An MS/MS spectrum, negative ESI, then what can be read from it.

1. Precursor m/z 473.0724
peak_list = [(133.0144, 999, "C4H5O5-"), (115.0038, 385, "C4H3O4-"), (179.0357, 278, "C9H7O4-"), (135.0452, 253, "C8H7O2-"), (147.0452, 234, "C9H7O2-"), (71.0139, 130, "C3H3O2-"), (70.9877, 128), (311.0563, 119, "C17H11O6-"), (313.0683, 116), (177.0191, 112, "C9H5O4-"), (269.0819, 111, "C16H13O4-"), (339.0485, 111), (337.0333, 90), (135.0295, 83, "C4H7O5-")]
-> Tentatively Chicoric acid, O=C(C=Cc1ccc(O)c(O)c1)OC(C(=O)O)C(OC(=O)C=Cc1ccc(O)c(O)c1)C(=O)O or a related isomer (C22H18O12, [M-H]-). CE 27.5.
Possible structures for C22H18O12 [M-H]- (probability): Chicoric acid, O=C(C=Cc1ccc(O)c(O)c1)OC(C(=O)O)C(OC(=O)C=Cc1ccc(O)c(O)c1)C(=O)O 0.39; O=C(O)CC(OC(=O)C1=Cc2cc(O)c(O)cc2C(c2ccc(O)c(O)c2)C1C(=O)O)C(=O)O 0.14; something else 0.47

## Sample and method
Source given for the study: Adiantum capillus-veneris
Mass spectrometer: Q Exactive
Study: Reference metabolome of Adiantum capillus-veneris, several tissues, redundant spectra removed
